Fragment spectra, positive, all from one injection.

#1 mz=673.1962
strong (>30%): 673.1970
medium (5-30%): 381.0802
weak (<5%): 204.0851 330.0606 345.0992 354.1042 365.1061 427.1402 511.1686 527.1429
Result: Ion formula probably C27H38NaO18+. Confidence 0.55. tR 0.3 min.

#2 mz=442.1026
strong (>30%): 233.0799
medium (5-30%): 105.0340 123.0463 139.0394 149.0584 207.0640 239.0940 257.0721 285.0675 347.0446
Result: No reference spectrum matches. Ranked ion formulas (unconfirmed): C18H20NO12+ (score 0.29, explains 100%). tR 1.6 min.

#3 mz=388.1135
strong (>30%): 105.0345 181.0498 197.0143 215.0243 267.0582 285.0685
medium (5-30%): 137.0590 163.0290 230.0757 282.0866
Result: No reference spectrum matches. No formula scored well. tR 3.8 min.

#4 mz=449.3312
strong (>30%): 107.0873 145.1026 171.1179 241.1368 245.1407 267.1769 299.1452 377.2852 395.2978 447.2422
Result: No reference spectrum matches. No formula scored well. Neutral losses: 3 H2O to 395.2978. By mass alone: 107.0873 C8H11+. tR 4.8 min.

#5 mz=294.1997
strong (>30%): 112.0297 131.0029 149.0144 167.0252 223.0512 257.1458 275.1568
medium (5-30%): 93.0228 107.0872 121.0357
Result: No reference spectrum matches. No formula scored well. By mass alone: 107.0872 C8H11+. tR 6.4 min.

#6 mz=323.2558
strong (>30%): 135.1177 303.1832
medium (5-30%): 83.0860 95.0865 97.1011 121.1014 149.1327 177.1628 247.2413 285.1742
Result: Ion formula probably C18H36NaO3+. A better scan would help confirm this. Confidence 0.72. tR 7.2 min.
Possible structures for C18H36O3 [M+Na]+ (probability): 18-hydroxyoctadecanoic acid, O=C(O)CCCCCCCCCCCCCCCCCO (15%); 10(S)-Hydroxyoctadecanoic acid, CCCCCCCCC(O)CCCCCCCCC(=O)O (7%); 9-hydroxy-octadecanoate, CCCCCCCCCC(O)CCCCCCCC(=O)O (3%); none of these (75%)
Annotated peaks: 149.1327 = C11H17+; 135.1177 = C10H15+; 121.1014 = C9H13+; 97.1011 = C7H13+; 95.0865 = C7H11+; 83.0860 = C6H11+

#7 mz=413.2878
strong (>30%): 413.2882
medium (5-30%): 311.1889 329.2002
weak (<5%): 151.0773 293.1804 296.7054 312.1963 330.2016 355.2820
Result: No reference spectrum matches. Ranked ion formulas (unconfirmed): C23H41O6+ (score 0.11, explains 84%). tR 7.4 min.

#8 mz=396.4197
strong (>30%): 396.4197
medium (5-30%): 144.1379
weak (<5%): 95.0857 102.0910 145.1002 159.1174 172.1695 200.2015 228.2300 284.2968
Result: Ion formula probably C26H54NO+. Confidence 0.73. tR 10.3 min.
Possible structures for C26H53NO [M+H]+ (probability): 16-methyl-N-octylheptadecanamide, CCCCCCCCNC(=O)CCCCCCCCCCCCCCC(C)C (6%); N-octadecyloctanamide, CCCCCCCCCCCCCCCCCCNC(=O)CCCCCCC (6%); none of these (88%)
Annotated peaks: 396.4197 = C26H54NO+ precursor; 284.2968 = C18H38NO+; 200.2015 = C12H26NO+; 172.1695 = C10H22NO+; 144.1379 = C8H18NO+; 102.0910 = C5H12NO+; 95.0857 = C7H11+

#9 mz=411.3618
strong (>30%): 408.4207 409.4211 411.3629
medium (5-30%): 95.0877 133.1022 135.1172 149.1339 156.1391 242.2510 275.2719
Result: Ion formula C29H47O+; adduct and structure open. A better scan would help confirm this. tR 10.6 min.

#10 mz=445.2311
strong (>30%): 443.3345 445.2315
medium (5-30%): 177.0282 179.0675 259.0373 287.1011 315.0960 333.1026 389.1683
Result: Ion formula probably C20H39NaO7P+. tR 11.8 min.

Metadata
Source: Homo sapiens
Mass spectrometer: maXis
Preparation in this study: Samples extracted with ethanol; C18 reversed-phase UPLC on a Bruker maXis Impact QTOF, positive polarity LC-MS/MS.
Run details: material: feces; clinical group: healthy late preterm infant; method: C18 RP-UPLC maXis Impact positive mode
Tags: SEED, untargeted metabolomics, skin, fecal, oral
